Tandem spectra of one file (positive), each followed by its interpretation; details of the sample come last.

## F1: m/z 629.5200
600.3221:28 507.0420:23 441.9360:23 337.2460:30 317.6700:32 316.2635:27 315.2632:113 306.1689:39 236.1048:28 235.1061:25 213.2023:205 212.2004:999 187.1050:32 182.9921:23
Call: Best ion formula, uncertain: C34H69N4O6+. tR 4.8 min.
Assigned peaks: 315.2632: C17H35N2O3+ | 212.2004: C13H26NO+
Possible structures for C17H35N2O3 [2M+H]+ (probability): carboxymethyl-[3-(decanoylamino)propyl]-dimethylazanium, CCCCCCCCCC(=O)NCCC[N+](C)(C)CC(=O)O: 0.30 | CCCCCCCCCC(=O)NCC(C)[N+](C)(C)CC(=O)O: 0.04 | none of these: 0.66

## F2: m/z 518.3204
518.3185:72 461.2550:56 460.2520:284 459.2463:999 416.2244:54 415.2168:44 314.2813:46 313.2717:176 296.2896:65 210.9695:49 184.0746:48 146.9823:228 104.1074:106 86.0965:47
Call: Composition C24H50NNaO7P+; not identified further. This scan alone may not settle the call. tR 6.8 min.

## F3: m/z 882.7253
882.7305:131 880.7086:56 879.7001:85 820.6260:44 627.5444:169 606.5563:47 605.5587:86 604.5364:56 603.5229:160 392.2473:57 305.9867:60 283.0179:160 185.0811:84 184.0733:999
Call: Best ion formula, uncertain: C52H101NO7P+. This scan alone may not settle the call. tR 8.9 min.
Assigned peaks: 882.7305: C52H101NO7P+ precursor | 606.5563: C35H77NO4P+ | 185.0811: C9H13O4+

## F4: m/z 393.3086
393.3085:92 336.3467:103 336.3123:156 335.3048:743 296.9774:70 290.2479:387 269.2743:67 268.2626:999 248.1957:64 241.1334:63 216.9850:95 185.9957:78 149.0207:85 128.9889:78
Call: Best ion formula, uncertain: C21H42N2NaO3+. tR 6.1 min.
Assigned peaks: 393.3085: C21H42N2NaO3+ precursor | 290.2479: C19H32NO+ | 268.2626: C17H34NO+
Possible structures for C21H42N2O3 [M+Na]+ (probability): Myristamidopropyl betaine, CCCCCCCCCCCCCC(=O)NCCC[N+](C)(C)CC(=O)[O-]: 0.48 | none of these: 0.52

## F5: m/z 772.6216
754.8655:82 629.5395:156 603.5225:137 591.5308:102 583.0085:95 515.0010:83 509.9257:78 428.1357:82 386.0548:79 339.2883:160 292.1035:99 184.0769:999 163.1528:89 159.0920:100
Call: Best ion formula, uncertain: C44H87NO7P+. tR 6.4 min.

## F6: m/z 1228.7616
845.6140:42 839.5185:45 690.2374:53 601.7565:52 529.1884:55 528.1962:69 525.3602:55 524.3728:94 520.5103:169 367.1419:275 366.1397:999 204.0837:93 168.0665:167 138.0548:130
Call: Ion C60H111N2O23+, likely [M+H]+ of C60H110N2O23; structure open. The selected precursor is its M+1 isotope peak. tR 7.4 min.

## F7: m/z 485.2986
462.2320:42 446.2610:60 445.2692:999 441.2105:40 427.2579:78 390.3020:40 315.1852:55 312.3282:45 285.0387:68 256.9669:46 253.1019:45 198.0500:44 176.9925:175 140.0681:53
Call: Best ion formula, uncertain: C24H47NaO6P+. This ion alone may not settle the call. tR 7.6 min.
Assigned peaks: 445.2692: C21H43NaO6P+ loss of C3H4 | 427.2579: C21H41NaO5P+ loss of C3H6O | 176.9925: C3H7NaO5P+

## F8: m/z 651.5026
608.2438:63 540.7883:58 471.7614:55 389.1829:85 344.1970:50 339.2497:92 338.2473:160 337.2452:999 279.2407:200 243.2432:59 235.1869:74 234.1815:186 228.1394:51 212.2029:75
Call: Best ion formula, uncertain: C34H68N4NaO6+. This scan alone may not settle the call. tR 4.8 min.
Assigned peaks: 243.2432: C14H31N2O+ | 234.1815: C10H24N3O3+ | 228.1394: C15H18NO+

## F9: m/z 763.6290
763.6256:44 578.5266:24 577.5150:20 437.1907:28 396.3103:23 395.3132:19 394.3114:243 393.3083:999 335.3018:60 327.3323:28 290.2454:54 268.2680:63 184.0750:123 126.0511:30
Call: Best ion formula, uncertain: C42H84N4NaO6+. Likely class: Carboxylic acids and derivatives. tR 6.1 min.
Assigned peaks: 763.6256: C42H84N4NaO6+ precursor | 335.3018: C16H39N4O3+

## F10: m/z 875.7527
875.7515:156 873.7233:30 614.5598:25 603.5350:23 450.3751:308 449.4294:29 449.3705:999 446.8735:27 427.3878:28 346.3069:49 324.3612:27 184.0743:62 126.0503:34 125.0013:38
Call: Best ion formula, uncertain: C50H100N4NaO6+. This ion alone may not settle the call. tR 7.5 min.

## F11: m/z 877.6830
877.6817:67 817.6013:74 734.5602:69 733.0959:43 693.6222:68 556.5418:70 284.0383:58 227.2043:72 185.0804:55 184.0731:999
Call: Probably PC O-44:6, C52H94NO7P, as [M+H]+. The selected precursor is its M+1 isotope peak. tR 10.8 min.

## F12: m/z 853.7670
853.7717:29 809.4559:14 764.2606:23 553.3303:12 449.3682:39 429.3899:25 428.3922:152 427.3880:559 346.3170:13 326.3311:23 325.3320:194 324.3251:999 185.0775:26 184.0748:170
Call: Best ion formula, uncertain: C50H101N4O6+. tR 7.4 min.
Assigned peaks: 853.7717: C50H101N4O6+ precursor | 427.3880: C25H51N2O3+ | 325.3320: C19H41N4+

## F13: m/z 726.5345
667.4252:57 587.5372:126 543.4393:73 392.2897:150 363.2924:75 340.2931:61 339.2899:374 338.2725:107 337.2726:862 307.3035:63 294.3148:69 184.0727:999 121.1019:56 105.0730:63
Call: Best ion formula, uncertain: C41H75NO7P+. The selected precursor is its M+2 isotope peak. tR 8.2 min.

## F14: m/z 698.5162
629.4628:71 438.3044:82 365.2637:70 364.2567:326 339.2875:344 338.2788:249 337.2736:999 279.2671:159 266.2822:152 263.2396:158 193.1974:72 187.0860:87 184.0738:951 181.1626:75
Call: No formula scored well. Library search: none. tR 10.7 min.

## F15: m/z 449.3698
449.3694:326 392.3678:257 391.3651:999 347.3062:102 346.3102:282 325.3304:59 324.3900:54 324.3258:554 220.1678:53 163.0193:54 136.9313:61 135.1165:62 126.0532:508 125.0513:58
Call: Tentatively carboxymethyl-dimethyl-[3-(octadecanoylamino)propyl]azanium, CCCCCCCCCCCCCCCCCC(=O)NCCC[N+](C)(C)CC(=O)[O-] or a related isomer (C25H50N2O3, [M+Na]+). tR 7.4 min.
Assigned peaks: 449.3694: C25H50N2NaO3+ precursor | 391.3651: C23H48N2NaO+ loss of C2H2O2 | 347.3062: C22H39N2O+ | 346.3102: C23H40NO+ | 324.3258: C21H42NO+ | 220.1678: C12H23NNaO+ | 135.1165: C10H15+ | 126.0532: C4H9NNaO2+
Possible structures for C25H50N2O3 [M+Na]+ (probability): carboxymethyl-dimethyl-[3-(octadecanoylamino)propyl]azanium, CCCCCCCCCCCCCCCCCC(=O)NCCC[N+](C)(C)CC(=O)[O-]: 0.54 | none of these: 0.46

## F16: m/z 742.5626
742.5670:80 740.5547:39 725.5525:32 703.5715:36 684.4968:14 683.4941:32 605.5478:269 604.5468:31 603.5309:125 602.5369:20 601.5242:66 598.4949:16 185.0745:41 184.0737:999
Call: A weak lead: PC O-34:4, C42H78NO7P, [M+H]+. The selected precursor is its M+2 isotope peak. tR 9.0 min.

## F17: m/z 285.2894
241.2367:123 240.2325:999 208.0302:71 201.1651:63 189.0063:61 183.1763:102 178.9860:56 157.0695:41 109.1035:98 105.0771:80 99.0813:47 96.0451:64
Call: Tentatively N-[3-(Dimethylamino)propyl]dodecanamide, CCCCCCCCCCCC(=O)NCCCN(C)C or a related isomer (C17H36N2O, [M+H]+). This spectrum alone may not be enough to confirm it. tR 5.6 min.
Assigned peaks: 240.2325: C15H30NO+ loss of C2H7N | 99.0813: C6H11O+
Possible structures for C17H36N2O [M+H]+ (probability): N-[3-(Dimethylamino)propyl]dodecanamide, CCCCCCCCCCCC(=O)NCCCN(C)C: 0.53 | none of these: 0.47

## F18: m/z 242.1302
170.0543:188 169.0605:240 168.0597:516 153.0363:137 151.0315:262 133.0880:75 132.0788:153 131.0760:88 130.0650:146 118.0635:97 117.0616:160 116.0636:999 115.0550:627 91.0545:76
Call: Low-mass fragments fit 130.0650 C9H8N+, 115.0550 C9H7+, 91.0545 C7H7+. No formula scored well. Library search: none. tR 3.9 min.

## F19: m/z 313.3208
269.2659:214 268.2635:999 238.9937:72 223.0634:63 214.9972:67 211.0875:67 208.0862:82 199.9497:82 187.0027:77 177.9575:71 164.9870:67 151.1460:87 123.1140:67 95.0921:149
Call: Ion C19H41N2O+, likely [M+H]+ of C19H40N2O; structure open. tR 6.3 min.
Assigned peaks: 268.2635: C17H34NO+ loss of C2H7N

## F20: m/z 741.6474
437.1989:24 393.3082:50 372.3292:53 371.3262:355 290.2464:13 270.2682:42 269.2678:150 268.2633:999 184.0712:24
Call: Best ion formula, uncertain: C42H85N4O6+. tR 6.1 min.
Assigned peaks: 393.3082: C18H41N4O5+ | 371.3262: C21H43N2O3+ | 268.2633: C17H34NO+
Possible structures for C21H42N2O3 [2M+H]+ (probability): Myristamidopropyl betaine, CCCCCCCCCCCCCC(=O)NCCC[N+](C)(C)CC(=O)[O-]: 0.30 | none of these: 0.70

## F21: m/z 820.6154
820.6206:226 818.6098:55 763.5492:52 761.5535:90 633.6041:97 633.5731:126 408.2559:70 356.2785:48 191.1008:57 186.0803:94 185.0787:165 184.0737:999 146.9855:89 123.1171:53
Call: Ion C48H87NO7P+, likely [M+H]+ of C48H86NO7P; structure open. This scan alone may not settle the call. tR 8.2 min.
Assigned peaks: 820.6206: C48H87NO7P+ precursor | 356.2785: C20H38NO4+ | 123.1171: C9H15+

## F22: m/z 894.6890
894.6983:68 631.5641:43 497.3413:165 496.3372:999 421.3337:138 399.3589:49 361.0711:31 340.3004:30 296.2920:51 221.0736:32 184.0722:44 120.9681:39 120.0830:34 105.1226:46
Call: Best ion formula, uncertain: C52H97NO8P+. This scan alone may not settle the call. tR 6.8 min.

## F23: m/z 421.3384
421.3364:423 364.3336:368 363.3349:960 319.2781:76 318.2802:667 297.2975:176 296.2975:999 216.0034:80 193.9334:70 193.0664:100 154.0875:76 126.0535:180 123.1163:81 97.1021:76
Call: Low-mass fragments fit 123.1163 C9H15+, 97.1021 C7H13+. No formula scored well. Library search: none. tR 6.7 min.

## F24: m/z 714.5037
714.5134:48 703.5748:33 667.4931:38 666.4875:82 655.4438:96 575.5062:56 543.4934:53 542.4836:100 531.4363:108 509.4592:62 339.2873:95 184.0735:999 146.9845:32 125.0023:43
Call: Best ion formula, uncertain: C39H73NO8P+. tR 9.3 min.
Assigned peaks: 714.5134: C39H73NO8P+ precursor | 666.4875: C38H69NO6P+ loss of CH4O2 | 575.5062: C37H67O4+

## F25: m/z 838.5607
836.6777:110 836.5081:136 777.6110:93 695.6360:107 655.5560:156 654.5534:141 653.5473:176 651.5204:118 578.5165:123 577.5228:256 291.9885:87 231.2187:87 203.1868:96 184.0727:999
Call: Best ion formula, uncertain: C46H81NO10P+. This scan alone may not settle the call. tR 8.0 min.
Assigned peaks: 651.5204: C39H71O7+ | 578.5165: C36H68NO4+

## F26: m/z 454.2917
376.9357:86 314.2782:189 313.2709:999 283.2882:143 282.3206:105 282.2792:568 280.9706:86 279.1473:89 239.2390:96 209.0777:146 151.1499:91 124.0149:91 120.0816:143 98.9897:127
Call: Composition C21H45NO7P+; not identified further. tR 6.7 min.

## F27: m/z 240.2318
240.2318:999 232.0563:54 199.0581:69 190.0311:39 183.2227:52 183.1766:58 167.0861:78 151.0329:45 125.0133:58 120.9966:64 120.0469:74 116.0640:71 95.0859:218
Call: Best ion formula, uncertain: C15H30NO+. tR 5.5 min.

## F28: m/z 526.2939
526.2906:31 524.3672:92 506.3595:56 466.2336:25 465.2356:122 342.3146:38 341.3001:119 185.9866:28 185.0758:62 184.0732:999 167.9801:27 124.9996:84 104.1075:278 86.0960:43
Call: A weak lead: LPE 22:6, C27H44NO7P, [M+H]+. This scan alone may not settle the call. tR 7.4 min.
Assigned peaks: 526.2906: C27H45NO7P+ precursor | 124.9996: C2H6O4P+ | 104.1075: C5H14NO+ | 86.0960: C5H12N+

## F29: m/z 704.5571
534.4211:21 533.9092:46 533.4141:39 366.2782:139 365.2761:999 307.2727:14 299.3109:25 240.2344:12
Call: Best ion formula, uncertain: C39H79NO7P+. tR 5.5 min.

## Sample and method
Source: Homo sapiens
MS platform: maXis
Preparation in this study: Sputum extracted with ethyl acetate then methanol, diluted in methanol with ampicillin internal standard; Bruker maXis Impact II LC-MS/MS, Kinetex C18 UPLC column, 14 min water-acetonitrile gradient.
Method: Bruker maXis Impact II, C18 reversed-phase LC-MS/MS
Material: sputum
Clinical group: cystic fibrosis
Extract: ethyl acetate and methanol
Study: Longitudinal CF Sputum Samples
Repository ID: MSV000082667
